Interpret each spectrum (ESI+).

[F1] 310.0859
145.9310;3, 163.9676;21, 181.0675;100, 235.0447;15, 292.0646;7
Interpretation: Candidate ion formulas, none certain: C13H16N3O4S+ (score 0.33, explains 55%). Retention 909 s. Energy setting: 35.

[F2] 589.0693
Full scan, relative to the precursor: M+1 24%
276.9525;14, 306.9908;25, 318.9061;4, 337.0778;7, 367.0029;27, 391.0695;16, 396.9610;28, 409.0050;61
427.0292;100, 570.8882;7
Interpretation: Precursor loses C6H12O6 to 409.0050. Candidate ion formulas, none certain: C21H22N2O16P+ (score 0.10, explains 84%). Retention 913 s. Energy setting: 35.

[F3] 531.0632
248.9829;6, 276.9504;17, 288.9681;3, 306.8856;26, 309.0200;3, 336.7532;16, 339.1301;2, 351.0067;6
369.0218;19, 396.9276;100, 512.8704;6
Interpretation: Likely inorganic or metal-containing ion. Retention 916 s. Energy setting: 35.

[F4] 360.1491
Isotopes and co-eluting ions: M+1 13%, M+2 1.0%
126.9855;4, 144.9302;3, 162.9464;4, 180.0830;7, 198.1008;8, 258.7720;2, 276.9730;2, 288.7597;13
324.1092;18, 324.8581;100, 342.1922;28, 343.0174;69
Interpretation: The ion is C12H26NO11+. This scan alone may not settle the call. Some main peaks are unassigned, so the spectrum may be mixed. Retention 919 s. Energy setting: 35.

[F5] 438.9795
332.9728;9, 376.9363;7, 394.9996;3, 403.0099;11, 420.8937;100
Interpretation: Likely inorganic or metal-containing ion. Retention 924 s. Energy setting: 35.

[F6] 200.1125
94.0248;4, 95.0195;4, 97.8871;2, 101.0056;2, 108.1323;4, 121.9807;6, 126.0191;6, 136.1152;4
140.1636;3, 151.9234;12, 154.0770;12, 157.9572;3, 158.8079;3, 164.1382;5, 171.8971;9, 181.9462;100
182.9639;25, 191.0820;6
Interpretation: Best ion formula, uncertain: C6H18NO6+. This ion alone may not settle the call. Some main peaks are unassigned, so the spectrum may be mixed. The spectrum may be mixed. Retention 925 s. Energy setting: 35.

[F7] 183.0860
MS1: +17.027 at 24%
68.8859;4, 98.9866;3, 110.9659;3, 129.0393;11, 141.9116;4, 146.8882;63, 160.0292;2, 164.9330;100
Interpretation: Best ion formula, uncertain: C6H15O6+. This scan alone may not settle the call. Some main peaks are unassigned, so the spectrum may be mixed. Retention 927 s. Energy setting: 35.

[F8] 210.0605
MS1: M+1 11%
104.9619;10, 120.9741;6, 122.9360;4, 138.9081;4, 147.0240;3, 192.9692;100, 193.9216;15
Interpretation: The ion is C6H12NO7+. This scan alone may not settle the call. Some main peaks are unassigned, so the spectrum may be mixed. Retention 928 s. Energy setting: 35.

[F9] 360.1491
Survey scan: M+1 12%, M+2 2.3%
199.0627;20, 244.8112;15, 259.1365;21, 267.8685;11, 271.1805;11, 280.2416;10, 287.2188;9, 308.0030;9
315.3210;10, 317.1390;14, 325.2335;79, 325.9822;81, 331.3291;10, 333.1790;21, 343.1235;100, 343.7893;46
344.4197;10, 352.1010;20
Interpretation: The ion is C12H26NO11+. This scan alone may not settle the call. Some main peaks are unassigned, so the spectrum may be mixed. Retention 929 s. Energy setting: 35.

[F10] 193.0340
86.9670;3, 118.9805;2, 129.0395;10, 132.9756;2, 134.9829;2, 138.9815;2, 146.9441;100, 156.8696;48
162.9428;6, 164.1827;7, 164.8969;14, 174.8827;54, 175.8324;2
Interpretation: Likely inorganic or metal-containing ion. The spectrum may be mixed. Retention 935 s. Energy setting: 35.

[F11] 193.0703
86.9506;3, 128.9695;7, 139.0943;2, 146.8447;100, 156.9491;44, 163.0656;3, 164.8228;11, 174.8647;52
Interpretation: Best ion formula, uncertain: C7H13O6+. This scan alone may not settle the call. Some main peaks are unassigned, so the spectrum may be mixed. The spectrum may be mixed. Retention 937 s. Energy setting: 35.

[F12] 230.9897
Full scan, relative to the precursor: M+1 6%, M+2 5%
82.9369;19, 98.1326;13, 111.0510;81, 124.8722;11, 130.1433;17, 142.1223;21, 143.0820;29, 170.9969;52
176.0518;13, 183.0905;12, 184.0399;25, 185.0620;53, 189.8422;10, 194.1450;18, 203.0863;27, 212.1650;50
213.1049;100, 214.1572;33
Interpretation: Best ion formula, uncertain: C6H8KO7+. This ion alone may not settle the call. Some main peaks are unassigned, so the spectrum may be mixed. Retention 939 s. Energy setting: 35.

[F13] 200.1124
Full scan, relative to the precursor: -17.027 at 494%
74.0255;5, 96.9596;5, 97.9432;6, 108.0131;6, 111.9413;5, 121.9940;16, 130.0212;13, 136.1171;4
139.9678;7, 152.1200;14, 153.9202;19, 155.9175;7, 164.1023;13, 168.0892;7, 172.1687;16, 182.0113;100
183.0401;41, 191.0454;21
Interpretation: Best ion formula, uncertain: C6H18NO6+. This ion alone may not settle the call. Some main peaks are unassigned, so the spectrum may be mixed. Retention 957 s. Energy setting: 35.

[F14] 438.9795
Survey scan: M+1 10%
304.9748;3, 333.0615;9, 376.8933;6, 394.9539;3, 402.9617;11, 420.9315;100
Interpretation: Likely inorganic or metal-containing ion. This scan alone may not settle the call. Retention 958 s. Energy setting: 35.

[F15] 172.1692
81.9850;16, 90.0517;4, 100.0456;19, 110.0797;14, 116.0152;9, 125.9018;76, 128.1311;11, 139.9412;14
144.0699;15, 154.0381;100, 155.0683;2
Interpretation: Best ion formula, uncertain: C10H22NO+. Some main peaks are unassigned, so the spectrum may be mixed. Retention 959 s. Energy setting: 35.

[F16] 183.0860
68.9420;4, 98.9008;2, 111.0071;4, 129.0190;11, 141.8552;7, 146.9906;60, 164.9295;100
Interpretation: Best ion formula, uncertain: C6H15O6+. This scan alone may not settle the call. Some main peaks are unassigned, so the spectrum may be mixed. The spectrum may be mixed. Retention 960 s. Energy setting: 35.

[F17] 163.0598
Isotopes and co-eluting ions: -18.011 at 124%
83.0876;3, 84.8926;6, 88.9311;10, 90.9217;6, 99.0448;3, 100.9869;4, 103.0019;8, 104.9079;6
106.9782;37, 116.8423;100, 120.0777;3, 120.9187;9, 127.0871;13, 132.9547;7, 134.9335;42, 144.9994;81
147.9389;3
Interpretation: Best ion formula, uncertain: C6H11O5+. Some main peaks are unassigned, so the spectrum may be mixed. Retention 965 s. Energy setting: 35.

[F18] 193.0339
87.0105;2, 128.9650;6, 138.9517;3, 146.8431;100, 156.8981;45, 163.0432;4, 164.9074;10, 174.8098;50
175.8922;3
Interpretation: Likely inorganic or metal-containing ion. The spectrum may be mixed. Retention 968 s. Energy setting: 35.

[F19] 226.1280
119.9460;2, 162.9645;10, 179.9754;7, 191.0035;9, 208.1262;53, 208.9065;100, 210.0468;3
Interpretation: Best ion formula, uncertain: C8H20NO6+. This scan alone may not settle the call. Some main peaks are unassigned, so the spectrum may be mixed. Retention 968 s. Energy setting: 35.

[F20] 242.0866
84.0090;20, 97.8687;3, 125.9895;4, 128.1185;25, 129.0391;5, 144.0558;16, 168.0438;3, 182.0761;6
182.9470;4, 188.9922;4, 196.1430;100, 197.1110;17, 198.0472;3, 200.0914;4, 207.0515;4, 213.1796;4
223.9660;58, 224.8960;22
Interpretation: Not annotated. Retention 969 s. Energy setting: 35.

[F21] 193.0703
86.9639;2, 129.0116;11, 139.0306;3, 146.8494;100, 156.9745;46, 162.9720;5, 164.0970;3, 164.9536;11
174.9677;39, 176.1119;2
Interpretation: Best ion formula, uncertain: C7H13O6+. This scan alone may not settle the call. Some main peaks are unassigned, so the spectrum may be mixed. The spectrum may be mixed. Retention 972 s. Energy setting: 35.

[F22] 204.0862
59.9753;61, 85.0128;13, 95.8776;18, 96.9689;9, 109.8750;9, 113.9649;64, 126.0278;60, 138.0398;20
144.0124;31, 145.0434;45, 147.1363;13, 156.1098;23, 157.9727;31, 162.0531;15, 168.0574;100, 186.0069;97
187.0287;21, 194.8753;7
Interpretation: The ion is C8H14NO5+. This scan alone may not settle the call. Some main peaks are unassigned, so the spectrum may be mixed. Retention 977 s. Energy setting: 35.

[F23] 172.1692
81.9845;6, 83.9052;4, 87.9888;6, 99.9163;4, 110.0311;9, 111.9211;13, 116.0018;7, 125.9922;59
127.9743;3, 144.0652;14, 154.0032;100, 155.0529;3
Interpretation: Best ion formula, uncertain: C10H22NO+. Some main peaks are unassigned, so the spectrum may be mixed. Retention 988 s. Energy setting: 35.

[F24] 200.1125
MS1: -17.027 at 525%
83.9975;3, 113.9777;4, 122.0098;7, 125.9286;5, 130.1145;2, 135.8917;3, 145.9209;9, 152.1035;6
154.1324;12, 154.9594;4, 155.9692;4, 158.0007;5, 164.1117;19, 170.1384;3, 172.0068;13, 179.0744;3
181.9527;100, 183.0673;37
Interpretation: Best ion formula, uncertain: C6H18NO6+. This ion alone may not settle the call. Some main peaks are unassigned, so the spectrum may be mixed. Retention 993 s. Energy setting: 35.

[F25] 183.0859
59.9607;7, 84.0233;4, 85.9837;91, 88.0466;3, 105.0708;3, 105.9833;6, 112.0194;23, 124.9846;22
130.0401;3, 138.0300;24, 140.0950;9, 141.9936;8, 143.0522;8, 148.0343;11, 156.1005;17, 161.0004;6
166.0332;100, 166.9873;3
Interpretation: Best ion formula, uncertain: C6H15O6+. This scan alone may not settle the call. Some main peaks are unassigned, so the spectrum may be mixed. The spectrum may be mixed. Retention 993 s. Energy setting: 35.

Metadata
Listed for the study as a whole: Petroselinum crispum, blank sample
Acquired on: LTQ-FT (Thermo Fisher Scientific)
Sample metadata: organism: Petroselinum crispum; treatment: greenhouse grown, 34S labeled; tissue: shoot
Title: LC-MS analysis of parsley
